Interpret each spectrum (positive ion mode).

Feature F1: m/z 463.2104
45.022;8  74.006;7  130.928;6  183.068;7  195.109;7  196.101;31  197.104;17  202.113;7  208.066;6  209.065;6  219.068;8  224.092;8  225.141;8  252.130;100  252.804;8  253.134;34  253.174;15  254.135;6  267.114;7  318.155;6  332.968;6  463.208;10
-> Best ion formula, uncertain: C28H32ClN2O2+. This scan alone may not settle the call. Elutes at 309 s.

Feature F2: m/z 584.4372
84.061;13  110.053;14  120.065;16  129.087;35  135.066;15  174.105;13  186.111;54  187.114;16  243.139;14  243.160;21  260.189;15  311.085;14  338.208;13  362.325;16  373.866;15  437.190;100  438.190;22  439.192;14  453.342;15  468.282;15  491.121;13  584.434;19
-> No formula scored well. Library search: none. Elutes at 366 s.

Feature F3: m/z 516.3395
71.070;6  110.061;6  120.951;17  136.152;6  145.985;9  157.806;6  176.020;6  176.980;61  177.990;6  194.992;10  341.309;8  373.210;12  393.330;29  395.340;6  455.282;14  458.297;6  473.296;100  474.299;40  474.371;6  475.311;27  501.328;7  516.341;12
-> Best ion formula, uncertain: C25H52NNaO6P+. This scan alone may not settle the call. Elutes at 499 s.

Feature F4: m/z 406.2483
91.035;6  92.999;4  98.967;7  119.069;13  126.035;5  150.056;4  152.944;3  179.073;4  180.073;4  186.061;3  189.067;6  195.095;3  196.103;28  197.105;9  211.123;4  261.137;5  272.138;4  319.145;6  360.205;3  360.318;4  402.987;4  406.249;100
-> Neutral losses: C2H6O to 360.205. No formula scored well. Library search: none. Elutes at 545 s.

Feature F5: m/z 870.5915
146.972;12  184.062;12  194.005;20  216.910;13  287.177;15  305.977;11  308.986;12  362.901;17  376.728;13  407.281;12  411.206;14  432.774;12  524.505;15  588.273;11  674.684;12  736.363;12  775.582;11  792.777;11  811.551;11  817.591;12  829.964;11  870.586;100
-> Composition C45H85NNaO13+; not identified further. This ion alone may not settle the call. Elutes at 600 s.

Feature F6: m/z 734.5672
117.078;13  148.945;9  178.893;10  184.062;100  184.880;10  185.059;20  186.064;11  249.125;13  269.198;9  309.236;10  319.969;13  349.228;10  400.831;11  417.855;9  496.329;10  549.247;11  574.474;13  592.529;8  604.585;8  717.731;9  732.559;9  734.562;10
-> Best ion formula, uncertain: C40H81NO8P+. This scan alone may not settle the call. Elutes at 708 s.

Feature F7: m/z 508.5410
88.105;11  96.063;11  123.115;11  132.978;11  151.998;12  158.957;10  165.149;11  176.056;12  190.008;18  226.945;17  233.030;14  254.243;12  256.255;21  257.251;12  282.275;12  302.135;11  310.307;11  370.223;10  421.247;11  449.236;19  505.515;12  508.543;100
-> Best ion formula, uncertain: C34H70NO+. This scan alone may not settle the call. Much of the strong signal is not assigned to this ion. Elutes at 768 s.

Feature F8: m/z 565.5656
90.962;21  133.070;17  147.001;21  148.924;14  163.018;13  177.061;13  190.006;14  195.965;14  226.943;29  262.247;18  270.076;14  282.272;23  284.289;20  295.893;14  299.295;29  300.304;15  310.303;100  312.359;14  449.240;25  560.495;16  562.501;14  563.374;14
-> Best ion formula, uncertain: C36H73N2O2+. This spectrum alone may not be enough to confirm it. Much of the strong signal is not assigned to this ion. Elutes at 774 s.

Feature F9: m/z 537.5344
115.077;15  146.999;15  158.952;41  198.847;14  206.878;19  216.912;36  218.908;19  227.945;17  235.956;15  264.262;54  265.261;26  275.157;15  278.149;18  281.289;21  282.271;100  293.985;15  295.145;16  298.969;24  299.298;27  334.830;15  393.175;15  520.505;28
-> Best ion formula, uncertain: C34H69N2O2+. This scan alone may not settle the call. Much of the strong signal is not assigned to this ion. Elutes at 779 s.

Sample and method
Organism: Homo sapiens
MS platform: maXis
Sample: method: C18 reversed-phase, positive ESI, maXis qTOF; material: sputum
Title: Cross Sectional CF Sputum Samples
